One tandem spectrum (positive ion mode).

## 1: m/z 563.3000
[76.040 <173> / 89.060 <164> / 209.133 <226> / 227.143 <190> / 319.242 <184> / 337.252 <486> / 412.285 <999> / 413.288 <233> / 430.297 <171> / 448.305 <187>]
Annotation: Best ion formula, uncertain: C26H47N2O9S+. RT 219 s.
Peaks: 76.040: C2H6NO2+; 89.060: C4H9O2+; 227.143: C16H19O+

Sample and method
Sample origin: Homo sapiens
Mass spectrometer: Q Exactive
Study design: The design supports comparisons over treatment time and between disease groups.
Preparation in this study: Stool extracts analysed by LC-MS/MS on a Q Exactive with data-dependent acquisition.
Sample metadata: material: feces; clinical group: ulcerative colitis; time: week 4
Dataset: Untargeted Metabolomics Samples UCSD
Keywords: untargeted metabolomics, LCMS
